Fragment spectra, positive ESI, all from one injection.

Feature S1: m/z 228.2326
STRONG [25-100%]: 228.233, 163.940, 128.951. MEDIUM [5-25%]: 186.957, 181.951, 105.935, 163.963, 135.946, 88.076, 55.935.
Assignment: Tentative composition C14H30NO+. Much of the strong signal is not assigned to this ion. Retention time: 562 s.

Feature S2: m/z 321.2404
STRONG [25-100%]: 321.240 [C18H34NaO3+ (precursor)]. MEDIUM [5-25%]: 280.264, 263.237 [C18H31O+ loss of H3NaO2], 245.227 [C18H29+ loss of H5NaO3], 95.086 [C7H11+], 81.070 [C6H9+], 69.070 [C5H9+], 83.086 [C6H11+], 109.101 [C8H13+], 123.117 [C9H15+].
Assignment: Likely formula C18H34O3 ([M+Na]+, ion C18H34NaO3+). Likely class: Fatty Acyls. This ion alone may not settle the call. Retention time: 584 s.

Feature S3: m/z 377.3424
STRONG [25-100%]: 377.342 [C25H45O2+ (precursor)], 57.070 [C4H9+], 71.086 [C5H11+], 111.044 [C6H7O2+], 85.102 [C6H13+]. MEDIUM [5-25%]: 319.301, 95.086 [C7H11+], 336.327, 109.102 [C8H13+], 81.070 [C6H9+].
Assignment: Tentative composition C25H45O2+. Retention time: 628 s.

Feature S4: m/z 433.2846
STRONG [25-100%]: 433.285 [C28H37N2O2+ (precursor)], 216.140, 231.150 [C14H19N2O+], 375.206 [C24H27N2O2+ loss of C4H10], 188.108 [C12H14NO+]. MEDIUM [5-25%]: 203.118 [C12H15N2O+], 377.224 [C24H29N2O2+ loss of C4H8], 418.259, 202.123 [C13H16NO+], 171.015.
Assignment: The ion is C28H37N2O2+. Likely class: Quinolines and derivatives. Retention time: 629 s.

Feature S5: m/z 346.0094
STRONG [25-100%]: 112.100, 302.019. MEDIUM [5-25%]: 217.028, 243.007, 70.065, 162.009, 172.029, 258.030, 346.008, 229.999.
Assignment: Neutral losses: CO2 to 302.019. Small ions: 70.065 C4H8N+. Retention time: 596 s.

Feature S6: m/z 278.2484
STRONG [25-100%]: 81.070 [C6H9+], 261.222 [C18H29O+ loss of NH3], 95.086 [C7H11+], 278.248 [C18H32NO+ (precursor)], 109.101 [C8H13+], 213.923, 243.211 [C18H27+ loss of H2O + NH3], 67.055 [C5H7+], 123.117 [C9H15+], 121.101 [C9H13+].
Assignment: Probably FA 18:3 amide, C18H31NO, as [M+H]+. Retention time: 572 s.

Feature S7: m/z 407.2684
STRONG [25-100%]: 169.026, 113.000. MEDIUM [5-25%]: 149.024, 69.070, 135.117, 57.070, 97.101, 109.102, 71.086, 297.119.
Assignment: Small ions: 135.117 C10H15+, 109.102 C8H13+, 97.101 C7H13+, 69.070 C5H9+, 57.070 C4H9+. Retention time: 608 s.

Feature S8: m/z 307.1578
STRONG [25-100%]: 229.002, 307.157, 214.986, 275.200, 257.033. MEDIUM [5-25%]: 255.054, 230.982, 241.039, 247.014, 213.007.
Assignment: No confident match or formula. Retention time: 577 s.

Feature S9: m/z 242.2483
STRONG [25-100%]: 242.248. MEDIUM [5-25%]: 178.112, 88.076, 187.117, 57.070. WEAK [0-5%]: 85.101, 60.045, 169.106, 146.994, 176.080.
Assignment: Tentative composition C15H32NO+. The call may need more than this one scan. Retention time: 580 s.

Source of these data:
Sample origin: Mus musculus
Acquired on: Q Exactive
Preparation in this study: Microflow LC on a Q Exactive.
Study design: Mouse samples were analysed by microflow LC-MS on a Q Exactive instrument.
Sample metadata: method: microflow LC, Q Exactive
Dataset: 07192021 samples QE data
Tags: mouse
Accession: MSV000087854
